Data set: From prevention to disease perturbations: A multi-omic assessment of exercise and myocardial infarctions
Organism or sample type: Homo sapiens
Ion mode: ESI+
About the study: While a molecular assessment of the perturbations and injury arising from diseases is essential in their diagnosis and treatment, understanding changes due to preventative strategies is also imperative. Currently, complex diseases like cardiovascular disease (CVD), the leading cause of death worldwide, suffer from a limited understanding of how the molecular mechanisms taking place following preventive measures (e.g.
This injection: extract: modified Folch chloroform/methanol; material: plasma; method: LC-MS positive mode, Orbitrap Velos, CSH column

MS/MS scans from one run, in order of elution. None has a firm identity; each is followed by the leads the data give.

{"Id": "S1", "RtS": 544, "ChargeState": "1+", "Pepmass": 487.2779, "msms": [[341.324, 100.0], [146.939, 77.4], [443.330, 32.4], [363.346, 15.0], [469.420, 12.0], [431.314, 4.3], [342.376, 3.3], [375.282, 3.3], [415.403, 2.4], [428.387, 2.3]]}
Tentative composition C23H45NaO7P+. A better scan would help confirm this.

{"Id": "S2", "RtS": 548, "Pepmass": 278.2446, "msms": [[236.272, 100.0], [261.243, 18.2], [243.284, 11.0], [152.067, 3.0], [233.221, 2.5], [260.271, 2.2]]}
Tentative composition C16H33NNaO+. This ion alone may not settle the call. Some main peaks are unassigned, so the spectrum may be mixed.

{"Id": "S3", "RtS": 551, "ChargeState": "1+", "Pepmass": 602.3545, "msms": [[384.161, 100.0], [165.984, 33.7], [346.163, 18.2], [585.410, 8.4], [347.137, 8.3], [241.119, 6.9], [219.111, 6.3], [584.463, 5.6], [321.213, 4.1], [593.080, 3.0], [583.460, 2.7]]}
Ion formula C34H49N3NaO5+; adduct and structure open. A better scan would help confirm this.

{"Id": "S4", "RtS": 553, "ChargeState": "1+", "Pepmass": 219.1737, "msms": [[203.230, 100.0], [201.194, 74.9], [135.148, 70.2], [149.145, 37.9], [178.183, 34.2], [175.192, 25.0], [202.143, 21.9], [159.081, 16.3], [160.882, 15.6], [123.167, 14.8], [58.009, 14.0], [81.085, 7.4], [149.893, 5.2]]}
Tentative composition C15H23O+. A better scan would help confirm this. Some main peaks are unassigned, so the spectrum may be mixed.

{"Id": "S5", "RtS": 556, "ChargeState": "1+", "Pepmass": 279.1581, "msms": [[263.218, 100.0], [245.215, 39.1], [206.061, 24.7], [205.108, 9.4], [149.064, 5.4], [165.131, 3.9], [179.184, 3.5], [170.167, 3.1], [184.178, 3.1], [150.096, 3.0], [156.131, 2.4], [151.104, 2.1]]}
Ion formula C16H23O4+; adduct and structure open. A better scan would help confirm this. Some main peaks are unassigned, so the spectrum may be mixed.

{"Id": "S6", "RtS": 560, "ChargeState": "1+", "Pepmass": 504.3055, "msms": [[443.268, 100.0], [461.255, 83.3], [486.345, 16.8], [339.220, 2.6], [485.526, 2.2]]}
Tentative composition C23H48NNaO7P+. A better scan would help confirm this. Some main peaks are unassigned, so the spectrum may be mixed.

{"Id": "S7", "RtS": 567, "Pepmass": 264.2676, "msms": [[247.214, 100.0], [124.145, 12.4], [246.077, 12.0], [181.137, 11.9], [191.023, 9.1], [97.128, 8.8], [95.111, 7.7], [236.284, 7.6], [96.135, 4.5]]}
Tentative composition C18H34N+. A better scan would help confirm this. Some main peaks are unassigned, so the spectrum may be mixed.

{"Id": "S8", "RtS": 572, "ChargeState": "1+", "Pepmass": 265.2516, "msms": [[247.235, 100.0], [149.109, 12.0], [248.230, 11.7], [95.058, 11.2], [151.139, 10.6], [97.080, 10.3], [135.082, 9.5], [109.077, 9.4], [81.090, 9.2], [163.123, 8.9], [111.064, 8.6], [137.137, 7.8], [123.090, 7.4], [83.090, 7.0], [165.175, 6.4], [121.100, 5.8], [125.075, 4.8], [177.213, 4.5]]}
Ion formula C18H33O+; adduct and structure open. A better scan would help confirm this. Some main peaks are unassigned, so the spectrum may be mixed.

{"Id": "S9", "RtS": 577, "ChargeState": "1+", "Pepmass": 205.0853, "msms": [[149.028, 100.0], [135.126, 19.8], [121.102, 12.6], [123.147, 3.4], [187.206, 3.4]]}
Tentative composition C12H13O3+. Some main peaks are unassigned, so the spectrum may be mixed.

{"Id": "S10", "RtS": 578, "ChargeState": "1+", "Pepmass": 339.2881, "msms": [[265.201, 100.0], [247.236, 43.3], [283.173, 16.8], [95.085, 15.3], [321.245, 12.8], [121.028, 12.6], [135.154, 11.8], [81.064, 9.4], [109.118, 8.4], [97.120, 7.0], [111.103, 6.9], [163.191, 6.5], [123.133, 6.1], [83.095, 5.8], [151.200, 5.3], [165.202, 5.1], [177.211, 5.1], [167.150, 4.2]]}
Ion formula C21H39O3+; adduct and structure open. A better scan would help confirm this. Some main peaks are unassigned, so the spectrum may be mixed.

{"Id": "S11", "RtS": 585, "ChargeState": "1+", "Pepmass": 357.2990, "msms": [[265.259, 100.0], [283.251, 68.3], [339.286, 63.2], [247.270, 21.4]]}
Ion formula C21H41O4+; adduct and structure open. Some main peaks are unassigned, so the spectrum may be mixed.

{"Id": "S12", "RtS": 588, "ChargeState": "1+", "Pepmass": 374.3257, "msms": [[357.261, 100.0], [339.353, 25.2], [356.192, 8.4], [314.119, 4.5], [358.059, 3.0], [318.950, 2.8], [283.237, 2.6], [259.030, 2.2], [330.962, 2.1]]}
Tentative composition C21H44NO4+. A better scan would help confirm this. Some main peaks are unassigned, so the spectrum may be mixed.

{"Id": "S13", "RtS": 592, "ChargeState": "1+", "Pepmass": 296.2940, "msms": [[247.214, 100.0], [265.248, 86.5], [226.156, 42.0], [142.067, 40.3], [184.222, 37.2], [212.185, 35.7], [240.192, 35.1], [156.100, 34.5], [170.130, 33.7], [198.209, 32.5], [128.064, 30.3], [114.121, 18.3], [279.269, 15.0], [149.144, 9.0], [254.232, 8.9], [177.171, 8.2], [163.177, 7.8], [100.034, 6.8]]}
Tentative composition C19H38NO+. Some main peaks are unassigned, so the spectrum may be mixed.

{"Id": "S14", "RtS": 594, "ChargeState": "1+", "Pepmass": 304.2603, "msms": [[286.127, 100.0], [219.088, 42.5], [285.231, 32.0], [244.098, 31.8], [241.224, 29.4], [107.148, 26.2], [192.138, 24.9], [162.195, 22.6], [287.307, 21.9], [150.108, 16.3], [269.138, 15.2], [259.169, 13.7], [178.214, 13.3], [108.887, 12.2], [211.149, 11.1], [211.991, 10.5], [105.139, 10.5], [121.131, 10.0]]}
Ion formula C18H35NNaO+; adduct and structure open. This ion alone may not settle the call.

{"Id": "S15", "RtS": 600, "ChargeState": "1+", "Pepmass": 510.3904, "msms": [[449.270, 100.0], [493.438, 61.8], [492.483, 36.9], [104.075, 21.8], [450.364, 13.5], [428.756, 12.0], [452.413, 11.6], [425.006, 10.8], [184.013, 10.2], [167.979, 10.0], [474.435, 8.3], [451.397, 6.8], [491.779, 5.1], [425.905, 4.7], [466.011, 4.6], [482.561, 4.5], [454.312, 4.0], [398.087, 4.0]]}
Tentative composition C26H57NO6P+. Some main peaks are unassigned, so the spectrum may be mixed.

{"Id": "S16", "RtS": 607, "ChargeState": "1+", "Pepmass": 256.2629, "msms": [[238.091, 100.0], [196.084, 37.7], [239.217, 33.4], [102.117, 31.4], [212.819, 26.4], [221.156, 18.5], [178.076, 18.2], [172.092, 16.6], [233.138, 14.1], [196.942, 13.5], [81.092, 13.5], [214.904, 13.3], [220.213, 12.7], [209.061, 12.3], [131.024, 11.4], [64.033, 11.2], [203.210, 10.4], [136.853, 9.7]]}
Tentative composition C16H34NO+.

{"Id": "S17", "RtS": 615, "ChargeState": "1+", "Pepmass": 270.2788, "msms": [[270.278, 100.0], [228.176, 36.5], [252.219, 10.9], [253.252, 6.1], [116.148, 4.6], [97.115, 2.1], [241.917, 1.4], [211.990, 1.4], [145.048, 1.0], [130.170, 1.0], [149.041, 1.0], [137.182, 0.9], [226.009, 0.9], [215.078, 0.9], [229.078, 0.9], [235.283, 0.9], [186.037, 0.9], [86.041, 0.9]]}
Tentative composition C17H36NO+.

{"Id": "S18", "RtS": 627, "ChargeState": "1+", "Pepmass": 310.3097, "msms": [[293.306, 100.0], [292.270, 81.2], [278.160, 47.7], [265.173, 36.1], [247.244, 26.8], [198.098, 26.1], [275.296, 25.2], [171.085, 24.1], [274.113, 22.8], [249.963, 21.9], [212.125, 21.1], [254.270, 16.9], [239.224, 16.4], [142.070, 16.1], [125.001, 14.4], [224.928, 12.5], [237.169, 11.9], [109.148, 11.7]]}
Tentative composition C20H40NO+. Some main peaks are unassigned, so the spectrum may be mixed.

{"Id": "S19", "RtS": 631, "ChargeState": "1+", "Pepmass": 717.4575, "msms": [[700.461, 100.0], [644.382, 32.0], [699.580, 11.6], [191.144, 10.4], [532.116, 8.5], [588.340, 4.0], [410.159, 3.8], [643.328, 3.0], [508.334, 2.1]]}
Tentative composition C42H61N4O6+. A better scan would help confirm this.

{"Id": "S20", "RtS": 642, "ChargeState": "1+", "Pepmass": 722.4127, "msms": [[722.412, 100.0, "precursor"], [532.277, 45.1, "C29H39N3NaO5+"], [213.125, 15.9, "C13H18NaO+"], [191.143, 1.8, "C13H19O+"]]}
[M+Na]+ of C42H57N3O6; best candidate, uncertain: Antioxidant TH-1790, Cc1cc(C(C)(C)C)c(O)c(C)c1Cn1c(=O)n(Cc2c(C)cc(C(C)(C)C)c(O)c2C)c(=O)n(Cc2c(C)cc(C(C)(C)C)c(O)c2C)c1=O. Likely class: Benzene and substituted derivatives. (p = 0.57).
Structure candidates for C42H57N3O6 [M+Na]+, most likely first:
  Antioxidant TH-1790, Cc1cc(C(C)(C)C)c(O)c(C)c1Cn1c(=O)n(Cc2c(C)cc(C(C)(C)C)c(O)c2C)c(=O)n(Cc2c(C)cc(C(C)(C)C)c(O)c2C)c1=O (0.57)
  CCc1cc(Cn2c(=O)n(Cc3cc(CC)c(O)c(C(C)(C)C)c3)c(=O)n(Cc3cc(CC)c(O)c(C(C)(C)C)c3)c2=O)cc(C(C)(C)C)c1O (0.04)
  CC(C)c1cc(Cn2c(=O)n(Cc3cc(C(C)C)c(O)c(C(C)C)c3)c(=O)n(Cc3cc(C(C)C)c(O)c(C(C)C)c3)c2=O)cc(C(C)C)c1O (0.04)
  not listed (0.35)

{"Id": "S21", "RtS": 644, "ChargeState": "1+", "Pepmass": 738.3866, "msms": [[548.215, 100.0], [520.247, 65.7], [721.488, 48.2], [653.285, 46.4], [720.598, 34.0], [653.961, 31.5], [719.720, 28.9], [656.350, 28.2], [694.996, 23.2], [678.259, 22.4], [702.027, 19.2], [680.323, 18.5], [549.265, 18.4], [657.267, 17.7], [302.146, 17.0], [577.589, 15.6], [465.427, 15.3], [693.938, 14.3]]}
Tentative composition C42H57KN3O6+. This ion alone may not settle the call.

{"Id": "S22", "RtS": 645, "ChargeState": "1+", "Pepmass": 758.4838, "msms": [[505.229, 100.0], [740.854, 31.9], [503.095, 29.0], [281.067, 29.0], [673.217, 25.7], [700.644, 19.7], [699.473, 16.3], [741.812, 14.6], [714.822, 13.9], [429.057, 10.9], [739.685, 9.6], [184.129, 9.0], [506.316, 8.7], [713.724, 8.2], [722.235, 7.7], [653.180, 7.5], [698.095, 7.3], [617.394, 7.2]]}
Tentative composition C44H64N5O6+. This ion alone may not settle the call.

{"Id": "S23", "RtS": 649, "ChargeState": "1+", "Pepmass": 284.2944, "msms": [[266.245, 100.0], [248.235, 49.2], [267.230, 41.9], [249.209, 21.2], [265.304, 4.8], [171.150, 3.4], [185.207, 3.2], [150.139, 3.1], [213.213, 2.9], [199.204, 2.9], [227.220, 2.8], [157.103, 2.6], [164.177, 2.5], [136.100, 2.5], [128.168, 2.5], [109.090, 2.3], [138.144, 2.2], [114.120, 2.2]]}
Tentative composition C18H38NO+. Some main peaks are unassigned, so the spectrum may be mixed.

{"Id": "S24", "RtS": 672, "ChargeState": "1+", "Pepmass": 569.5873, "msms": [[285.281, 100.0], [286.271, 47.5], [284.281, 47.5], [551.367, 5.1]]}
Tentative composition C36H75N2O2+. The selected precursor is its M+2 isotope peak.

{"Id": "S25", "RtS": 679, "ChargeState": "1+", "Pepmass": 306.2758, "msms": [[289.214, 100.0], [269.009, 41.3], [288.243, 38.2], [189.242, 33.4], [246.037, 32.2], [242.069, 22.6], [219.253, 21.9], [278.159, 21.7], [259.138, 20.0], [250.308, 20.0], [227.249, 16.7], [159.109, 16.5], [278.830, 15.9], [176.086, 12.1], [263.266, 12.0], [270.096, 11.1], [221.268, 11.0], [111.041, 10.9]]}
Tentative composition C18H37NNaO+. This ion alone may not settle the call.
